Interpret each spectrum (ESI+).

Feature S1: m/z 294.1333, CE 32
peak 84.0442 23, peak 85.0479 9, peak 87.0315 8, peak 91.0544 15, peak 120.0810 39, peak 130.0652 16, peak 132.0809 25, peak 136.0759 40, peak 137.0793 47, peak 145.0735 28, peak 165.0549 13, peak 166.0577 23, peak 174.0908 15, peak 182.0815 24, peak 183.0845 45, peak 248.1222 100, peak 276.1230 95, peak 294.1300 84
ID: Neutral losses: H2O to 276.1230. By mass alone: 136.0759 C8H10NO+, 132.0809 C9H10N+, 120.0810 C8H10N+. The spectrum may be mixed. RT = 300 s

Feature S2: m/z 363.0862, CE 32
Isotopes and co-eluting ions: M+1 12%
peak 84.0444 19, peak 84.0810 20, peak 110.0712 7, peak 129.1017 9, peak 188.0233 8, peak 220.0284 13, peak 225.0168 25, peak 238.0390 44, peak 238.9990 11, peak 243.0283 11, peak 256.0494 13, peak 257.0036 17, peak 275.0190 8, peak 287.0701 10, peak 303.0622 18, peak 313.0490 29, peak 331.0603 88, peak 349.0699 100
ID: Neutral losses: CH4O to 331.0603. By mass alone: 110.0712 C5H8N3+, 84.0810 C5H10N+, 84.0444 C4H6NO+. RT = 299 s

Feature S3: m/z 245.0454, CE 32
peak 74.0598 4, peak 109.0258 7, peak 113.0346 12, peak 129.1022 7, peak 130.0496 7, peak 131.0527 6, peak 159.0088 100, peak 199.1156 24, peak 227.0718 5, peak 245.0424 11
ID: By mass alone: 113.0346 C4H5N2O2+. The spectrum may be mixed. RT = 301 s

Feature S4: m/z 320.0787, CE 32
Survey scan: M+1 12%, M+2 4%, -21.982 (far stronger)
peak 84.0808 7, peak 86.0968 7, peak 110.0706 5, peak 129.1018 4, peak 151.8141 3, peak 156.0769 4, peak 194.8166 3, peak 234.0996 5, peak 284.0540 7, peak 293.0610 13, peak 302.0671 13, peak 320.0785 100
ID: Composition C11H15N5NaO3S+; not identified further. Another ion of the same compound would help confirm this. RT = 301 s

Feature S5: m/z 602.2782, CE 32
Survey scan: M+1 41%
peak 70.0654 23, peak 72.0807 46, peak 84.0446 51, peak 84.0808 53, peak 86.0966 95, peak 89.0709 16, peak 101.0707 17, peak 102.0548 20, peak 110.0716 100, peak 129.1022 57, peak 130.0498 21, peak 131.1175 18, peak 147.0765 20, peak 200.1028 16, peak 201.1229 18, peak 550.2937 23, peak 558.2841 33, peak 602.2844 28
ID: By mass alone: 129.1022 C6H13N2O+, 110.0716 C5H8N3+, 86.0966 C5H12N+. RT = 301 s

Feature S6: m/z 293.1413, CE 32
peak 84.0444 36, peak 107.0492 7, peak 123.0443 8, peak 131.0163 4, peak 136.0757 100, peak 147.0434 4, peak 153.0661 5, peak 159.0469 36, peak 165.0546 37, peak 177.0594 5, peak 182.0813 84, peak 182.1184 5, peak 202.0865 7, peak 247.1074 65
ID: By mass alone: 136.0757 C8H10NO+, 107.0492 C7H7O+, 84.0444 C4H6NO+. The spectrum may be mixed. RT = 301 s

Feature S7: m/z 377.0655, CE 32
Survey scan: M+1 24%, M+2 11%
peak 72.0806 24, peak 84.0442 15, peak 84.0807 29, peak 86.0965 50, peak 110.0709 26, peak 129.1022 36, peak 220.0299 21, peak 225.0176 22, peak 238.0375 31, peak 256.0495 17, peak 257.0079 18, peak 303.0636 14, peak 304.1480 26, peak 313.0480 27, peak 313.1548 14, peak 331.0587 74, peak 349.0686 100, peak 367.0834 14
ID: By mass alone: 129.1022 C6H13N2O+, 86.0965 C5H12N+, 84.0807 C5H10N+. RT = 300 s

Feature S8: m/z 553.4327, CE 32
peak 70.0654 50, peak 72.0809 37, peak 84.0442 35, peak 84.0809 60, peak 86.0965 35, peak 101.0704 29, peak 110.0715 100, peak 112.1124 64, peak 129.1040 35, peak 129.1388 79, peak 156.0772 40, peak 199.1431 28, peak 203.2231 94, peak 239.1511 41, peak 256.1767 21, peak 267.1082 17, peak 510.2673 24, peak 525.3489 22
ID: By mass alone: 129.1388 C7H17N2+, 112.1124 C7H14N+, 110.0715 C5H8N3+. Tentative formulas, best first: C30H57N4O5+ 0.14. The spectrum may be mixed. RT = 302 s

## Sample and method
Organism: Homo sapiens
Mass spectrometer: Thermo Q Exactive HF-X Orbitrap
Preparation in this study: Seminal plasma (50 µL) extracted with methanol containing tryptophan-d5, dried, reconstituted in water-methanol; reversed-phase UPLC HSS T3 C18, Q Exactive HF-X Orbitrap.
Run details: birth outcome: Not-live birth; clinical group: low semen quality; material: seminal plasma; chromatography: Reversed phase; Acquity UPLC HSS T3 C18 (100 x 2.1mm, 1.8um); seminal quality: LSQ
Project: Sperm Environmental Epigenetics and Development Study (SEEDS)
